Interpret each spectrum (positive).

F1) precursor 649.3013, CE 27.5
strong (>30%): 105.0341 [C7H5O+] 147.0806 [C10H11O+] 163.0756 [C10H11O2+] 171.1171 [C13H15+] 371.2007 [C26H27O2+] 389.2115 [C26H29O3+]
medium (5-30%): 79.0550 [C6H7+] 81.0343 [C5H5O+] 91.0548 [C7H7+] 93.0706 [C7H9+] 95.0497 [C6H7O+] 105.0703 [C8H9+] 107.0862 [C8H11+] 117.0703 [C9H9+] 119.0859 [C9H11+] 121.0655 [C8H9O+] 129.0702 [C10H9+] 131.0857 [C10H11+] 133.1014 [C10H13+] 135.0809 [C9H11O+] 143.0858 [C11H11+] 145.0649 [C10H9O+] 145.1012 [C11H13+] 156.0936 [C12H12+•] 157.1015 [C12H13+] 159.0807 [C11H11O+] 161.0964 [C11H13O+] 173.0965 [C12H13O+] 173.1328 [C13H17+] 175.0757 [C11H11O2+] 183.1172 [C14H15+] 197.1326 [C15H17+] 199.1127 [C14H15O+] 215.1434 [C15H19O+] 243.1388 [C16H19O2+] 361.2185
Result: Tentatively CC(=O)OC1CC(OC(C)=O)C2(C)C3C(OCC13C)C(OC(=O)c1ccccc1)C1(C)C3=C(C)C(c4ccoc4)CC3OC(O)CC12 or a related isomer (C37H44O10, [M+H]+). Likely class: Prenol lipids. Confidence 0.51.
Structure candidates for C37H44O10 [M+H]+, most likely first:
- CC(=O)OC1CC(OC(C)=O)C2(C)C3C(OCC13C)C(OC(=O)c1ccccc1)C1(C)C3=C(C)C(c4ccoc4)CC3OC(O)CC12 (26%)
- other (74%)

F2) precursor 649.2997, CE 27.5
strong (>30%): 91.0549 [C7H7+] 105.0340 [C7H5O+] 119.0859 [C9H11+] 131.0495 [C9H7O+] 147.0806 [C10H11O+] 161.0965 [C11H13O+] 389.2115 [C26H29O3+]
medium (5-30%): 55.0187 [C3H3O+] 79.0550 [C6H7+] 81.0342 [C5H5O+] 93.0706 [C7H9+] 95.0498 [C6H7O+] 103.0548 [C8H7+] 105.0704 [C8H9+] 117.0701 [C9H9+] 129.0701 [C10H9+] 131.0858 [C10H11+] 133.1015 [C10H13+] 143.0855 [C11H11+] 145.0651 [C10H9O+] 145.1013 [C11H13+] 157.1014 [C12H13+] 159.0807 [C11H11O+] 163.0756 [C10H11O2+] 169.1016 [C13H13+] 171.1172 [C13H15+] 173.0965 [C12H13O+] 183.1171 [C14H15+] 185.1326 [C14H17+] 197.1329 [C15H17+] 213.1276 [C15H17O+] 229.1225 [C15H17O2+] 243.1378 [C16H19O2+] 371.2008 [C26H27O2+] 407.2212 449.2345 [C28H33O5+]
Result: Tentatively CC(=O)OC1CC(OC(C)=O)C2(C)C3C(OCC13C)C(OC(=O)c1ccccc1)C1(C)C3=C(C)C(c4ccoc4)CC3OC(O)CC12 or a related isomer (C37H44O10, [M+H]+). Likely class: Prenol lipids. Confidence 0.51.
Structure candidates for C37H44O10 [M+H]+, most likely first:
- CC(=O)OC1CC(OC(C)=O)C2(C)C3C(OCC13C)C(OC(=O)c1ccccc1)C1(C)C3=C(C)C(c4ccoc4)CC3OC(O)CC12 (26%)
- other (74%)

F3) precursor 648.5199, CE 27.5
strong (>30%): 67.0551 [C5H7+] 69.0707 [C5H9+] 79.0550 [C6H7+] 81.0706 [C6H9+] 91.0548 [C7H7+] 93.0705 [C7H9+] 95.0861 [C7H11+] 121.1015 [C9H13+] 335.2582 [C21H35O3+] 337.2738 [C21H37O3+] 613.4830 [C39H65O5+ (loss of H2O + NH3)]
medium (5-30%): 55.0551 [C4H7+] 57.0343 [C3H5O+] 83.0863 [C6H11+] 97.1016 [C7H13+] 105.0704 [C8H9+] 107.0860 [C8H11+] 109.1015 [C8H13+] 117.0704 [C9H9+] 119.0859 [C9H11+] 123.1170 [C9H15+] 131.0859 [C10H11+] 133.1014 [C10H13+] 135.1170 [C10H15+] 145.1013 [C11H13+] 147.1168 [C11H15+] 149.1330 [C11H17+] 159.1170 [C12H15+] 161.1328 [C12H17+] 259.2055 [C18H27O+] 261.2213 [C18H29O+] 277.2158 333.2420 351.2538 [C21H35O4+] 353.2680 595.4691
Result: Tentative composition C39H70NO6+.

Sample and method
Organism listed for the study: Melia azedarach
Acquired on: Q Exactive
Study: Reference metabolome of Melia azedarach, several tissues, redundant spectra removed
